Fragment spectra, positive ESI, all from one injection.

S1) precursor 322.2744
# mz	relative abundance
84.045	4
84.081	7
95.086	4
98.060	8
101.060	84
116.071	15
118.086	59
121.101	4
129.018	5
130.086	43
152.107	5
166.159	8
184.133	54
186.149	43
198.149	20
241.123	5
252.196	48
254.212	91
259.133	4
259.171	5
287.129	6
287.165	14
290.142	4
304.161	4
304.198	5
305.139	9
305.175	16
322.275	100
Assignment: Likely formula C20H35NO2 ([M+H]+, ion C20H36NO2+). (p = 0.88). Observed at 7.7 min.
Annotated peaks: 84.081 C5H10N+; 95.086 C7H11+; 98.060 C5H8NO+; 101.060 C5H9O2+; 116.071 C5H10NO2+; 118.086 C5H12NO2+; 121.101 C9H13+; 130.086 C6H12NO2+ (C14H24 lost); 152.107 C9H14NO+ (C11H22O lost); 166.159 C11H20N+ (C9H16O2 lost); 184.133 C10H18NO2+ (C10H18 lost); 186.149 C10H20NO2+ (C10H16 lost); 198.149 C11H20NO2+ (C9H16 lost); 252.196 C15H26NO2+ (C5H10 lost); 254.212 C15H28NO2+ (C5H8 lost); 322.275 precursor

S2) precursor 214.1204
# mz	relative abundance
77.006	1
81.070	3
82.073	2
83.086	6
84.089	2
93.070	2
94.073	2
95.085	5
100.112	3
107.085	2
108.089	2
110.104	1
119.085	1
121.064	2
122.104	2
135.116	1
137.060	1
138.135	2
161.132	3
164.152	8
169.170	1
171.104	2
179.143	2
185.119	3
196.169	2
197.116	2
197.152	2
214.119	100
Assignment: Best ion formula, uncertain: C12H17NNaO+. This scan alone may not settle the call. Observed at 7.9 min.

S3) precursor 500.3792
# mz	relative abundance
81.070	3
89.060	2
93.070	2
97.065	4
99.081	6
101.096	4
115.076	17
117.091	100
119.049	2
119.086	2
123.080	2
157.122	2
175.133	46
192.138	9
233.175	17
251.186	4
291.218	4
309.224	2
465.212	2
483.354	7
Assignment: Likely PPG (8), CC(O)COC(C)COC(C)COC(C)COC(C)COC(C)COC(C)COC(C)CO (C24H50O9, [M+NH4]+). Class: Organooxygen compounds. (p = 0.75). Observed at 8.0 min.
Annotated peaks: 97.065 C6H9O+; 99.081 C6H11O+; 115.076 C6H11O2+; 117.091 C6H13O2+; 175.133 C9H19O3+; 192.138 C12H18NO+; 233.175 C12H25O4+; 483.354 C24H51O9+ (NH3 lost)
Possible structures for C24H50O9 [M+NH4]+ (probability): PPG (8), CC(O)COC(C)COC(C)COC(C)COC(C)COC(C)COC(C)COC(C)CO (0.75); OCCCOCCCOCCCOCCCOCCCOCCCOCCCOCCCO (0.05); CC(O)COC(C)COC(C)COC(C)COCC(C)OCC(C)OCC(C)OCC(C)O (0.04); none of these (0.16)

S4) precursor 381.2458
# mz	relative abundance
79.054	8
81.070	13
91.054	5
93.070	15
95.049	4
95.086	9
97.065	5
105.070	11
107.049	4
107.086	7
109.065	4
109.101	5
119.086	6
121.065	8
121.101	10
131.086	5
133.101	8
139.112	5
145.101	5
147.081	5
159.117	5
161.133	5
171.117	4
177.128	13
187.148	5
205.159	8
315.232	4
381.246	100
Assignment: Candidate ion formulas, none certain: C22H37O3S+ 0.39. Fragments with one fitting formula: 171.117 C13H15+, 161.133 C12H17+, 159.117 C12H15+, 145.101 C11H13+, 139.112 C9H15O+, 133.101 C10H13+, 131.086 C10H11+, 121.101 C9H13+, 121.065 C8H9O+, 119.086 C9H11+, 109.101 C8H13+, 109.065 C7H9O+, 107.086 C8H11+, 107.049 C7H7O+, 105.070 C8H9+, 97.065 C6H9O+, 95.086 C7H11+, 95.049 C6H7O+, 93.070 C7H9+, 91.054 C7H7+, 81.070 C6H9+, 79.054 C6H7+. Commonly read as 91.054 (benzyl or tropylium), though other structures fit. Observed at 8.0 min.

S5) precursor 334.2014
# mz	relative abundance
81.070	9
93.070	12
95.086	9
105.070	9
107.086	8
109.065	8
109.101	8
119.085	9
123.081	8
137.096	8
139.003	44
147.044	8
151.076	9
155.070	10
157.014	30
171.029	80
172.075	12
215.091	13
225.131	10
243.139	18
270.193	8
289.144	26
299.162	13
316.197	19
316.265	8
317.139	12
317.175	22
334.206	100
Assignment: Precursor loses NH3 to 317.175, C2H7N to 289.144, C3H9NO2 to 243.139. Fragments with one fitting formula: 155.070 C8H11O3+, 151.076 C9H11O2+, 137.096 C9H13O+, 123.081 C8H11O+, 119.085 C9H11+, 109.101 C8H13+, 109.065 C7H9O+, 107.086 C8H11+, 105.070 C8H9+, 95.086 C7H11+, 93.070 C7H9+, 81.070 C6H9+. Observed at 8.0 min.

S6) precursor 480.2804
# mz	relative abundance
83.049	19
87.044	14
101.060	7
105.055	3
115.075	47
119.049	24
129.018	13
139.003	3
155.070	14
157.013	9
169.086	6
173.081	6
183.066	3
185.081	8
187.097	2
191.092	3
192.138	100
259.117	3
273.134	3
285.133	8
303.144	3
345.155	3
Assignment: Best ion formula, uncertain: C22H42NO10+. This scan alone may not settle the call. (p = 0.82). Observed at 8.0 min.
Annotated peaks: 83.049 C5H7O+; 87.044 C4H7O2+; 101.060 C5H9O2+; 115.075 C6H11O2+; 119.049 C8H7O+; 129.018 C5H5O4+; 155.070 C8H11O3+; 157.013 C6H5O5+; 169.086 C9H13O3+; 173.081 C8H13O4+; 185.081 C9H13O4+; 192.138 C12H18NO+

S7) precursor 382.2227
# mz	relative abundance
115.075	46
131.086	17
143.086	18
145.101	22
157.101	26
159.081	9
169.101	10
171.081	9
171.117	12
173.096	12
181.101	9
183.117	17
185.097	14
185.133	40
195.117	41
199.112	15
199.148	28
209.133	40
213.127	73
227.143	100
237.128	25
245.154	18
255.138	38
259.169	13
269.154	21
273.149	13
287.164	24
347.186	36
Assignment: Likely formula C20H28O6 ([M+NH4]+, ion C20H32NO6+). (p = 0.98). Observed at 8.0 min.
Annotated peaks: 115.075 C6H11O2+; 131.086 C10H11+; 143.086 C11H11+; 145.101 C11H13+; 157.101 C12H13+; 159.081 C11H11O+; 169.101 C13H13+; 171.081 C12H11O+; 171.117 C13H15+; 173.096 C12H13O+; 181.101 C14H13+; 183.117 C14H15+ (C6H17NO6 lost); 185.097 C13H13O+ (C7H19NO5 lost); 185.133 C14H17+ (C6H15NO6 lost); 195.117 C15H15+ (C5H17NO6 lost); 199.112 C14H15O+ (C6H17NO5 lost); 199.148 C15H19+ (C5H13NO6 lost); 209.133 C16H17+ (C4H15NO6 lost); 237.128 C17H17O+ (C3H15NO5 lost); 245.154 C16H21O2+ (C4H11NO4 lost); 255.138 C17H19O2+ (C3H13NO4 lost); 259.169 C17H23O2+ (C3H9NO4 lost); 269.154 C18H21O2+ (C2H11NO4 lost); 273.149 C17H21O3+ (C3H11NO3 lost); 287.164 C18H23O3+ (C2H9NO3 lost); 347.186 C20H27O5+ (H2O + NH3 lost)

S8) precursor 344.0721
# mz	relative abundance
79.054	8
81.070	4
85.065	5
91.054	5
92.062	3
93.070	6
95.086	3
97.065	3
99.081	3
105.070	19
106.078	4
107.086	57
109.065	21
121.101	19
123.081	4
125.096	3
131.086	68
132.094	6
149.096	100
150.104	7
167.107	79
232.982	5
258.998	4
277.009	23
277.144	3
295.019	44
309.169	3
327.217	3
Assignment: Candidate ion formulas, none certain: C15H19ClNO4S+ 0.15. Fragments with one fitting formula: 131.086 C10H11+, 121.101 C9H13+, 109.065 C7H9O+, 107.086 C8H11+, 105.070 C8H9+, 93.070 C7H9+, 91.054 C7H7+, 79.054 C6H7+. Observed at 8.2 min.

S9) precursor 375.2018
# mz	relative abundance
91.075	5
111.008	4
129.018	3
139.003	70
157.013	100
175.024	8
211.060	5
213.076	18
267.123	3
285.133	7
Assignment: Likely formula C18H30O8 ([M+H]+, ion C18H31O8+). Class: Carboxylic acids and derivatives. (p = 0.89). Observed at 8.2 min.
Annotated peaks: 91.075 C4H11O2+; 111.008 C5H3O3+; 157.013 C6H5O5+; 175.024 C6H7O6+; 213.076 C10H13O5+ (C8H18O3 lost); 285.133 C14H21O6+ (C4H10O2 lost)

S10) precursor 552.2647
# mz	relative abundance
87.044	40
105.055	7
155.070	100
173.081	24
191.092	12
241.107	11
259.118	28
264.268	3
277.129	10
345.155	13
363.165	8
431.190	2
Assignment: Likely CC(O)CC(=O)OC(C)CC(=O)OC(C)CC(=O)OC(C)CC(=O)OC(C)CC(=O)OC(C)CC(=O)O (C24H38O13, [M+NH4]+). Class: Carboxylic acids and derivatives. (p = 0.76). Observed at 8.2 min.
Annotated peaks: 87.044 C4H7O2+; 105.055 C4H9O3+; 155.070 C8H11O3+; 173.081 C8H13O4+; 191.092 C8H15O5+; 241.107 C12H17O5+; 259.118 C12H19O6+; 277.129 C12H21O7+; 345.155 C16H25O8+; 363.165 C16H27O9+ (C8H15NO4 lost)
Possible structures for C24H38O13 [M+NH4]+ (probability): CC(O)CC(=O)OC(C)CC(=O)OC(C)CC(=O)OC(C)CC(=O)OC(C)CC(=O)OC(C)CC(=O)O (0.76); none of these (0.24)

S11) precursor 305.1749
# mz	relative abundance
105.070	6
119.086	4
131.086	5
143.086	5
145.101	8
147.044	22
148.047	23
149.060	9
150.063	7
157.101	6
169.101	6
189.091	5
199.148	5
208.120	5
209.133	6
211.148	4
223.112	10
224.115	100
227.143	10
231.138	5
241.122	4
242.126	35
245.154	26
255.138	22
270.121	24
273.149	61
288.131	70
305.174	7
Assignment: Ion formula C18H25O4+; adduct and structure open. This scan alone may not settle the call. Much of the strong signal is not assigned to this ion. Observed at 8.2 min.

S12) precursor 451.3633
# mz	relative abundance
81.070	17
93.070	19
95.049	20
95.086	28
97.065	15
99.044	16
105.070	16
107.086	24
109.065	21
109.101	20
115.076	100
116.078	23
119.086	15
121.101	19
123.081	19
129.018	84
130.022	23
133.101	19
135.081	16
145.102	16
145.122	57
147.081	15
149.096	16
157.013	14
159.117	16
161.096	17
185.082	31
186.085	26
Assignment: Best ion formula, uncertain: C24H51O7+. This scan alone may not settle the call. (p = 0.79). Observed at 8.3 min.
Annotated peaks: 81.070 C6H9+; 93.070 C7H9+; 95.049 C6H7O+; 95.086 C7H11+; 97.065 C6H9O+; 99.044 C5H7O2+; 105.070 C8H9+; 107.086 C8H11+; 109.065 C7H9O+; 109.101 C8H13+; 115.076 C6H11O2+; 119.086 C9H11+; 121.101 C9H13+; 123.081 C8H11O+; 129.018 C5H5O4+; 133.101 C10H13+; 135.081 C9H11O+; 145.102 C11H13+; 145.122 C8H17O2+; 147.081 C10H11O+; 149.096 C10H13O+; 159.117 C12H15+; 161.096 C11H13O+; 185.082 C9H13O4+

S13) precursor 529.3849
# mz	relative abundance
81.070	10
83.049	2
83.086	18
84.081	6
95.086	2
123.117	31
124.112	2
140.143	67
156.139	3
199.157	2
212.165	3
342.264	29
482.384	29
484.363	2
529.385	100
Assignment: Best ion formula, uncertain: C28H53N2O7+. (p = 0.58). Observed at 8.5 min.
Annotated peaks: 81.070 C6H9+; 83.086 C6H11+; 84.081 C5H10N+; 123.117 C9H15+; 140.143 C9H18N+; 156.139 C9H18NO+; 342.264 C19H36NO4+ (C9H17NO3 lost); 529.385 precursor

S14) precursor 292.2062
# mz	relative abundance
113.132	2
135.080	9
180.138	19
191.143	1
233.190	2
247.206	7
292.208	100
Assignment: Fragments with one fitting formula: 113.132 C8H17+. Observed at 8.5 min.

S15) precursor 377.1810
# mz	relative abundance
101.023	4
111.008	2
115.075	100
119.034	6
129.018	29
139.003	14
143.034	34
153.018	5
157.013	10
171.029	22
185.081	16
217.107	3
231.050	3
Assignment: [M+H]+ of C17H28O9; a weak lead is CCCCOC(=O)CC(O)(CC(=O)OCCCC)C(=O)OCC(=O)OC or something close to it. (p = 0.52). Observed at 8.6 min.
Annotated peaks: 101.023 C4H5O3+; 115.075 C6H11O2+; 119.034 C4H7O4+; 129.018 C5H5O4+; 143.034 C6H7O4+; 153.018 C7H5O4+; 157.013 C6H5O5+; 171.029 C7H7O5+; 185.081 C9H13O4+ (C8H16O5 lost)

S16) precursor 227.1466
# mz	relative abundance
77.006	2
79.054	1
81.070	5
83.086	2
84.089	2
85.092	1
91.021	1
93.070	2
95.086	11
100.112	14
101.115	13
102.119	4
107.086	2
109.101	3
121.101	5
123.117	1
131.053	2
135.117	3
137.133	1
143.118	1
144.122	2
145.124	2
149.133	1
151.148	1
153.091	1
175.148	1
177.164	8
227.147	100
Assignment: Likely formula C13H22OS ([M+H]+, ion C13H23OS+). This scan alone may not settle the call. (p = 0.82). Observed at 8.6 min.
Annotated peaks: 77.006 C2H5OS+ (C11H18 lost); 79.054 C6H7+ (C7H16OS lost); 81.070 C6H9+ (C7H14OS lost); 83.086 C6H11+ (C7H12OS lost); 91.021 C3H7OS+ (C10H16 lost); 93.070 C7H9+ (C6H14OS lost); 95.086 C7H11+ (C6H12OS lost); 107.086 C8H11+ (C5H12OS lost); 109.101 C8H13+ (C5H10OS lost); 121.101 C9H13+ (C4H10OS lost); 123.117 C9H15+ (C4H8OS lost); 131.053 C6H11OS+ (C7H12 lost); 135.117 C10H15+ (C3H8OS lost); 137.133 C10H17+ (C3H6OS lost); 149.133 C11H17+ (C2H6OS lost); 151.148 C11H19+ (C2H4OS lost); 175.148 C13H19+ (H4OS lost); 177.164 C13H21+ (H2OS lost); 227.147 precursor

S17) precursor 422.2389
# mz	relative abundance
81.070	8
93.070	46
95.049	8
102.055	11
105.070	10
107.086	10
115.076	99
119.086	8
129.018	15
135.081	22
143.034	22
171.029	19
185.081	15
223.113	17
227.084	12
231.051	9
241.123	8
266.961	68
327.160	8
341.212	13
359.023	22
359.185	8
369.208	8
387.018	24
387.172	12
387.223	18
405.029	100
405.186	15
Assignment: Ion formula C19H36NO9+; adduct and structure open. This scan alone may not settle the call. Observed at 8.6 min.

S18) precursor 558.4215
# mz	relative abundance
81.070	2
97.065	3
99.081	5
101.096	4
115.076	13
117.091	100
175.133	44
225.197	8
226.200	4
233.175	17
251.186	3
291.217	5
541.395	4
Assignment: [M+NH4]+ of C27H56O10; best candidate, uncertain: PPG (9), CC(O)COC(C)COC(C)COC(C)COC(C)COC(C)COC(C)COC(C)COC(C)CO. (p = 0.67). Observed at 8.6 min.
Annotated peaks: 99.081 C6H11O+; 101.096 C6H13O+; 115.076 C6H11O2+; 117.091 C6H13O2+; 175.133 C9H19O3+; 233.175 C12H25O4+; 291.217 C15H31O5+
Possible structures for C27H56O10 [M+NH4]+ (probability): PPG (9), CC(O)COC(C)COC(C)COC(C)COC(C)COC(C)COC(C)COC(C)COC(C)CO (0.67); none of these (0.33)

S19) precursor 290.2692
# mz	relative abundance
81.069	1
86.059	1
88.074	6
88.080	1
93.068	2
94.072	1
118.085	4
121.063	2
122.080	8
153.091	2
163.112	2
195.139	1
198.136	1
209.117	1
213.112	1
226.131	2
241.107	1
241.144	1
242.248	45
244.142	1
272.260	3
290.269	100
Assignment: Ion formula C16H36NO3+; adduct and structure open. This scan alone may not settle the call. (p = 0.95). Observed at 8.6 min.
Annotated peaks: 242.248 C15H32NO+ (CH4O2 lost); 290.269 precursor
Possible structures for C16H36NO3 [M]+ (probability): dodecyl-hydroxy-bis(2-hydroxyethyl)azanium, CCCCCCCCCCCC[N+](O)(CCO)CCO (0.48); CCCCCCCCCCCC[N+](CO)(CO)CCO (in silico) (0.03); none of these (0.49)

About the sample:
Source given for the study: environmental samples
MS platform: Q Exactive
Study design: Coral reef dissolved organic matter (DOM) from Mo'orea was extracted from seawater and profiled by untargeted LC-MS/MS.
Material: seawater DOM (PPL extract)
Method: Q Exactive LC-MS/MS, PPL extract
Setting: coral reef, Mo'orea
Title: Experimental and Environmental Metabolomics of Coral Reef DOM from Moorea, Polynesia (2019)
